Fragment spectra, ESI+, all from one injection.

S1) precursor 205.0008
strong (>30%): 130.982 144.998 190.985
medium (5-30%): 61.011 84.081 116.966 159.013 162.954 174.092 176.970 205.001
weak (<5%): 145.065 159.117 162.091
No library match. No formula scored well. Neutral losses: C2H4 to 176.970. Eluted at 10.6 min.

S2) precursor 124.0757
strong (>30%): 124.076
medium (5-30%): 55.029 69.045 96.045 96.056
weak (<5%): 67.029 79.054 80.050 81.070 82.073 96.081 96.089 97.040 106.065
Ion C7H10NO+, likely [M+H]+ of C7H9NO; structure open. Eluted at 9.9 min.

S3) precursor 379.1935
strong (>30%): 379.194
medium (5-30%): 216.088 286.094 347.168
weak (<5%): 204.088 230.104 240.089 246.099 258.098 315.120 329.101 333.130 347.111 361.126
Tentative composition C15H32NaO9+. This ion alone may not settle the call. Eluted at 11.0 min.

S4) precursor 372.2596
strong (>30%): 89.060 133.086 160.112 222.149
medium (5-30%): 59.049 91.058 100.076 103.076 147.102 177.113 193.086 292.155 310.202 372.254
Tentative composition C16H38NO8+. This scan alone may not settle the call. Eluted at 12.9 min.
Fragment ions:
  59.049 C3H7O+
  89.060 C4H9O2+
  103.076 C5H11O2+
  133.086 C6H13O3+
  147.102 C7H15O3+
  160.112 C11H14N+
  177.113 C8H17O4+ (loss of C8H21NO4)
  193.086 C11H13O3+ (loss of C5H25NO5)

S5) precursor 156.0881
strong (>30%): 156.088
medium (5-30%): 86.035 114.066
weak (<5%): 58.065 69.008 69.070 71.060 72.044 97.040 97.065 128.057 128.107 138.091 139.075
Likely Atrazine-desisopropyl-2-hydroxy, CCNc1nc(N)nc(O)n1 (C5H9N5O, [M+H]+). Likely class: Triazines. Eluted at 12.7 min.
Possible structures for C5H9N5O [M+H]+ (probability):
  Atrazine-desisopropyl-2-hydroxy, CCNc1nc(N)nc(O)n1, p=0.76
  1-(N'-ethylcarbamimidoyl)-3-(oxomethylidene)guanidine, CCN=C(N)NC(=N)N=C=O, p=0.03
  none of these, p=0.21
Fragment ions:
  58.065 C3H8N+ (loss of C2H2N4O)
  69.008 C2HN2O+ (loss of C3H9N3)
  71.060 C3H7N2+ (loss of C2H3N3O)
  72.044 C3H6NO+ (loss of C2H4N4)
  97.040 C4H5N2O+ (loss of CH5N3)
  114.066 C4H8N3O+ (loss of CH2N2)
  156.088 precursor

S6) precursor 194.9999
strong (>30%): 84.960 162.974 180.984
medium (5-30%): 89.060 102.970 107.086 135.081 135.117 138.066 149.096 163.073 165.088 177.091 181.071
Reads as inorganic or metal-containing ion. Eluted at 9.8 min.

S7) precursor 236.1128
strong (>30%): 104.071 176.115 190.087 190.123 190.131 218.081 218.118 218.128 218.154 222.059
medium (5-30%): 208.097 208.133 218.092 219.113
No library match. No formula scored well. Neutral losses: C5H8O4 to 104.071. Small ions: 104.071 C4H10NO2+. Eluted at 12.9 min.

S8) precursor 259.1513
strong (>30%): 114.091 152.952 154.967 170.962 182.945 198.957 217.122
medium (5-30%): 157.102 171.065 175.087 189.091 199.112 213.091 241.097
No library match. No formula scored well. Small ions: 157.102 C12H13+, 114.091 C6H12NO+. Eluted at 10.4 min.

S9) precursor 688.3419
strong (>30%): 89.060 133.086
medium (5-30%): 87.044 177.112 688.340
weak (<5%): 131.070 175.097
Tentative composition C26H58NO17S+. Eluted at 12.5 min.
Possible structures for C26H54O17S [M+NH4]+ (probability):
  O=S(=O)(O)OCCOCCOCCOCCOCCOCCOCCOCCOCCOCCOCCOCCOCCO, p=0.49
  none of these, p=0.51
Fragment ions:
  87.044 C4H7O2+
  89.060 C4H9O2+
  133.086 C6H13O3+
  177.112 C8H17O4+
  688.340 precursor

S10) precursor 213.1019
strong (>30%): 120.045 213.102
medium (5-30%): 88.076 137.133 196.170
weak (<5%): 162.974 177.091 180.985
Tentative composition C13H13N2O+. The call may need more than this one scan. Eluted at 11.4 min.
Possible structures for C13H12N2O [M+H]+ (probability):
  bis(4-aminophenyl)methanone, Nc1ccc(C(=O)c2ccc(N)cc2)cc1, p=0.26
  none of these, p=0.74
Fragment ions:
  120.045 C7H6NO+ (loss of C6H7N)
  213.102 precursor

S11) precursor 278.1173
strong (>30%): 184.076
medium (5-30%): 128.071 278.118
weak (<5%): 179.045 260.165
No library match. Formula candidates: C18H16NO2+, score 0.88. Top candidate: [M+H]+ of C18H15NO2. If C18H16NO2+: fragments: 184.076 C12H10NO+, 128.071 C6H10NO2+. Eluted at 11.4 min.

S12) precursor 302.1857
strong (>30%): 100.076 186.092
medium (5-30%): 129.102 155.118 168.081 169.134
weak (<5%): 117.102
Ion C17H24N3O2+, likely [M+H]+ of C17H23N3O2; structure open. Eluted at 10.9 min.
Fragment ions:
  100.076 C5H10NO+
  129.102 C6H13N2O+ (loss of C11H11NO)
  155.118 C8H15N2O+ (loss of C9H9NO)
  168.081 C12H10N+ (loss of C5H14N2O2)
  169.134 C9H17N2O+ (loss of C8H7NO)
  186.092 C12H12NO+ (loss of C5H12N2O)

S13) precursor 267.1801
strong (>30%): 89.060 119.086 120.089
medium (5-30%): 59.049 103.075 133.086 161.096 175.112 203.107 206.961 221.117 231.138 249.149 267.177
Ion C12H27O6+, likely [M+H]+ of C12H26O6; structure open. Likely class: Organooxygen compounds. This scan alone may not settle the call. Eluted at 12.1 min.
Fragment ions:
  59.049 C3H7O+
  89.060 C4H9O2+ (loss of C8H18O4)
  103.075 C5H11O2+ (loss of C7H16O4)
  119.086 C9H11+ (loss of C3H16O6)
  133.086 C6H13O3+ (loss of C6H14O3)

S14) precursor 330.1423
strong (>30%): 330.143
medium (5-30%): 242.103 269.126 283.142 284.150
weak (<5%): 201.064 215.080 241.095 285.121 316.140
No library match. Formula candidates: C10H25N3O7P+, score 0.13; C15H21N3NaO4+, score 0.10. Eluted at 9.9 min.

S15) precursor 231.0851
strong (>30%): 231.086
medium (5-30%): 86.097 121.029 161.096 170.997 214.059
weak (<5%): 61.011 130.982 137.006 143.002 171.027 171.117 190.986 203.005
Tentative composition C9H12N4NaO2+. Eluted at 8.5 min.

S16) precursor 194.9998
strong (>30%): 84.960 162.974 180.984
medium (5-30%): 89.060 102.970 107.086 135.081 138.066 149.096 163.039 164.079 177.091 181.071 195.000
Reads as inorganic or metal-containing ion. Eluted at 10.7 min.

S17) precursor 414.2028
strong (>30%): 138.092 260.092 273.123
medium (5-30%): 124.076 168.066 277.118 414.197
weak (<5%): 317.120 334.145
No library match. Formula candidates: C22H28N3O5+, score 0.43. Small ions: 168.066 C8H10NO3+, 138.092 C8H12NO+, 124.076 C7H10NO+. Eluted at 11.8 min.

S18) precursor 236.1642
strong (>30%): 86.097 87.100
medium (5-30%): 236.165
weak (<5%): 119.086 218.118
Ion C14H22NO2+, likely [M+H]+ of C14H21NO2; structure open. This scan alone may not settle the call. Eluted at 11.3 min.
Possible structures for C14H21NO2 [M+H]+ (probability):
  3-(diethylamino)-1-(4-methoxyphenyl)propan-1-one, CCN(CC)CCC(=O)c1ccc(OC)cc1, p=0.15
  none of these, p=0.85
Fragment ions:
  86.097 C5H12N+ (loss of C9H10O2)
  236.165 precursor

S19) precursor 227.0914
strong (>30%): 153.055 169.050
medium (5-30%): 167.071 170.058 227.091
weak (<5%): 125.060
Tentatively 2,6-dimethoxy-1-acetonylquinol, COC1=CC(=O)C=C(OC)C1(O)CC(C)=O (C11H14O5, [M+H]+). Eluted at 8.8 min.
Possible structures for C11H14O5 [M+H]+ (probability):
  2,6-dimethoxy-1-acetonylquinol, COC1=CC(=O)C=C(OC)C1(O)CC(C)=O, p=0.66
  (2'-oxodelitpyrone A, CCC(=O)C(O)c1c(OC)cc(=O)oc1C, p=0.05
  COC1=C2C(=O)C(C)COC2(C)OC(O)=C1, p=0.03
  none of these, p=0.26
Fragment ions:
  125.060 C7H9O2+ (loss of C4H6O3)
  153.055 C8H9O3+ (loss of C3H6O2)
  167.071 C9H11O3+ (loss of C2H4O2)
  169.050 C8H9O4+ (loss of C3H6O)
  170.058 C8H10O4+•
  227.091 precursor

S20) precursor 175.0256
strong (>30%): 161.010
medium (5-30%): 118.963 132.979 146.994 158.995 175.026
Probably not a sample metabolite as such: calcium adduct ion, CaC3H12O4Na+. Eluted at 10.8 min.

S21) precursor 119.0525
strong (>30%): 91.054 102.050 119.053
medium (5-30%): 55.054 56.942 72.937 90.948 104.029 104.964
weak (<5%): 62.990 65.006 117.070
Ion C5H11OS+, likely [M+H]+ of C5H10OS; structure open. Eluted at 8.9 min.

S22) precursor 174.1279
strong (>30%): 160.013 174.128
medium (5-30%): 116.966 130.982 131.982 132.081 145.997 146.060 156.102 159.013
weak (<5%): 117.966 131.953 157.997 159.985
Tentative composition C12H16N+. The call may need more than this one scan. Eluted at 10.8 min.

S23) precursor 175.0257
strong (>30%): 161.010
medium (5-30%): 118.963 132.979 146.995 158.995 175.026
Probably not a sample metabolite as such: calcium adduct ion, CaC3H12O4Na+. Eluted at 9.6 min.

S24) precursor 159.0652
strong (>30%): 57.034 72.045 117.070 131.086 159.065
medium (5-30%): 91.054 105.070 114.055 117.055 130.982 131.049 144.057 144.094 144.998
Tentative composition C7H11O4+. The call may need more than this one scan. Eluted at 12.9 min.

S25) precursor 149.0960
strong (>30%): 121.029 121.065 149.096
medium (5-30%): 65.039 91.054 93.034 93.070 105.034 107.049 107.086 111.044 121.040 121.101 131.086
Composition C10H13O+; not identified further. Eluted at 11.0 min.
Fragment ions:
  65.039 C5H5+ (loss of C5H8O)
  91.054 C7H7+ (loss of C3H6O)
  93.034 C6H5O+ (loss of C4H8)
  93.070 C7H9+ (loss of C3H4O)
  105.034 C7H5O+ (loss of C3H8)
  107.049 C7H7O+ (loss of C3H6)
  107.086 C8H11+ (loss of C2H2O)
  121.065 C8H9O+ (loss of C2H4)
  121.101 C9H13+ (loss of CO)
  131.086 C10H11+ (loss of H2O)
  149.096 precursor

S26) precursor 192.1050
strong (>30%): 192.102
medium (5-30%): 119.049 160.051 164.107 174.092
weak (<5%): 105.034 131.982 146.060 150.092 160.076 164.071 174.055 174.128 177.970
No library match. No formula scored well. Eluted at 10.5 min.

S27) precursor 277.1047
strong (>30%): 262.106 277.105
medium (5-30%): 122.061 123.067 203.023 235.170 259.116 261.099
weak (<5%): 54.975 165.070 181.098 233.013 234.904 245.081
Tentative composition C10H22KO6+. This ion alone may not settle the call. Eluted at 9.7 min.

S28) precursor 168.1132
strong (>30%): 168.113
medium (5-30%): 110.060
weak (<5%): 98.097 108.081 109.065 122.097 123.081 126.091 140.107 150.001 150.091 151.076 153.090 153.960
Tentative composition C8H14N3O+. Eluted at 9.9 min.
Fragment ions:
  98.097 C6H12N+ (loss of C2H2N2O)
  108.081 C7H10N+ (loss of CH4N2O)
  109.065 C7H9O+ (loss of CH5N3)
  110.060 C6H8NO+ (loss of C2H6N2)
  126.091 C7H12NO+ (loss of CH2N2)
  153.090 C7H11N3O+•
  168.113 precursor

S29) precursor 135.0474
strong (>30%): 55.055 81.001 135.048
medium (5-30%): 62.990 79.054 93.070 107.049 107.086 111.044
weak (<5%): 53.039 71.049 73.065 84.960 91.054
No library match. Formula candidates: C5H11O2S+, score 0.65. Top candidate: [M+H]+ of C5H10O2S. If C5H11O2S+: fragments: 81.001 CH5O2S+, 71.049 C4H7O+, 62.990 CH3OS+, 55.055 C4H7+. Eluted at 9.0 min.

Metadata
Acquired on: Q Exactive HF
Extract: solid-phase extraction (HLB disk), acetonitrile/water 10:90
Method: LC-HRMS Q Exactive HF, positive mode
Material: river surface water
Setting: river, Luxembourg monitoring
Study: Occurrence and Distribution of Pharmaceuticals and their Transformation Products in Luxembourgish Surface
